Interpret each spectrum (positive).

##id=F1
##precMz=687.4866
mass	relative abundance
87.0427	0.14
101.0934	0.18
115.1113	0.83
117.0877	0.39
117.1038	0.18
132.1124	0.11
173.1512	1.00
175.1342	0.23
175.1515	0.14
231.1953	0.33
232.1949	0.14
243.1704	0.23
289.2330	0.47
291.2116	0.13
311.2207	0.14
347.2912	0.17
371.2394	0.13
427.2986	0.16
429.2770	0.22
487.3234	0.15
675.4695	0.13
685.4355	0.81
Low-mass fragments fit 132.1124 C5H14N3O+, 117.1038 C5H13N2O+, 87.0427 C4H7O2+. Formula: undetermined. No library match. RT 565 s.

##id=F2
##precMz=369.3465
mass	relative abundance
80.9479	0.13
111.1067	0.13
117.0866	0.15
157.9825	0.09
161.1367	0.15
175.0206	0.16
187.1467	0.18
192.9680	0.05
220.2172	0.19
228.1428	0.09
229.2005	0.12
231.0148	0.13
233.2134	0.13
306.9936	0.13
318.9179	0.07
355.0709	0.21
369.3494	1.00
Tentative composition C27H45+. This scan alone may not settle the call. RT 574 s.

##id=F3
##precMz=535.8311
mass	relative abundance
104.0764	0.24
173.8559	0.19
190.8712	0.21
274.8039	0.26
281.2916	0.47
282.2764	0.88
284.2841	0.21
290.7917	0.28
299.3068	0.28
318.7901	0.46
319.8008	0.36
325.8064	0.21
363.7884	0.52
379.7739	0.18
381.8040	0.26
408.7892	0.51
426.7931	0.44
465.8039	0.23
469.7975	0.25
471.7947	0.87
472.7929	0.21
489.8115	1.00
Formula: undetermined. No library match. RT 560 s.

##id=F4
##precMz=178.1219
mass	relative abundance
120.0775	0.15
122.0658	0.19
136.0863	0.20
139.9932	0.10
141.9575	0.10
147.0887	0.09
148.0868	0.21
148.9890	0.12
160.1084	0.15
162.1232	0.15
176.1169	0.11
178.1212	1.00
Tentative composition C11H16NO+. This scan alone may not settle the call. RT 597 s.

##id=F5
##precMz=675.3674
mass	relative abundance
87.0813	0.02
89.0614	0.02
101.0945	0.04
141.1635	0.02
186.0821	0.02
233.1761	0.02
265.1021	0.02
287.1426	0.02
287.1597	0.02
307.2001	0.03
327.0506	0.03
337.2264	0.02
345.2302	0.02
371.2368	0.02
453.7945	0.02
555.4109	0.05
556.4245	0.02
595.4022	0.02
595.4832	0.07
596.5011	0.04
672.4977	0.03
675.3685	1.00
Low-mass fragments fit 141.1635 C10H21+, 89.0614 C4H9O2+. Possible markers: 89.0614 (polyethylene glycol unit). Formula: undetermined. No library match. RT 517 s.

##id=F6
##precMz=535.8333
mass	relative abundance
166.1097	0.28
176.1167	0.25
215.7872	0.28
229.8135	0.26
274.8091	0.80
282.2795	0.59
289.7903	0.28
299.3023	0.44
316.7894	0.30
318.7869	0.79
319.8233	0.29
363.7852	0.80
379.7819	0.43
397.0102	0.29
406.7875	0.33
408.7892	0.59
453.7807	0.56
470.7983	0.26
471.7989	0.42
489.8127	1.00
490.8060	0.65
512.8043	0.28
Losses from the precursor: C5H7NO3 to 406.7875. Formula: undetermined. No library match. RT 591 s.

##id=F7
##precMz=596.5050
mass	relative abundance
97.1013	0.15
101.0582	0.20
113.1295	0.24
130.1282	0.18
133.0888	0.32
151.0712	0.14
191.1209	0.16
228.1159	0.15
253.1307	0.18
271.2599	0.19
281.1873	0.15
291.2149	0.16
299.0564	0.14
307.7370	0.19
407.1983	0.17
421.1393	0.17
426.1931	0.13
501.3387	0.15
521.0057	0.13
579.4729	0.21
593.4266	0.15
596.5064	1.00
Tentative composition C32H70NO8+. This scan alone may not settle the call. RT 514 s.

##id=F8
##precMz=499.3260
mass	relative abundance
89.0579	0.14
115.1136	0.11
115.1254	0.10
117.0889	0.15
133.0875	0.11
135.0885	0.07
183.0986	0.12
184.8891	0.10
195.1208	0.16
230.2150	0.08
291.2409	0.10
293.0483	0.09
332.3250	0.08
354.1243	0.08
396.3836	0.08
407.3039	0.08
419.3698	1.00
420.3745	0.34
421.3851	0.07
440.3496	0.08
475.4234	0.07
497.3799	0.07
Losses from the precursor: SO3 to 419.3698. Low-mass fragments fit 89.0579 C4H9O2+. Formula: undetermined. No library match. RT 502 s.

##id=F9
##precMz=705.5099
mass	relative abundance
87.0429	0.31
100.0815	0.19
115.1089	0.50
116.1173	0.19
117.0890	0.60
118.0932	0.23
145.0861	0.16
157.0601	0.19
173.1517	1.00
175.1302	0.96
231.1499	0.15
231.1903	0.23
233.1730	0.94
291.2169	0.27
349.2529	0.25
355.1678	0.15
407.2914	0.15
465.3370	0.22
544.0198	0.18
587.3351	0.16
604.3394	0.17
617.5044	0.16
Low-mass fragments fit 116.1173 C5H14N3+, 87.0429 C4H7O2+. Formula: undetermined. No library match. RT 581 s.

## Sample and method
Organism: Homo sapiens
Acquired on: maXis
Study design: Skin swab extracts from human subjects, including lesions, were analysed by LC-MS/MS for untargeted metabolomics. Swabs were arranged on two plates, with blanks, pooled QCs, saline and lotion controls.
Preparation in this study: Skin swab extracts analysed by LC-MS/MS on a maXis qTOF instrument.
Material: skin swab extract
Project: skin swabs
Accession: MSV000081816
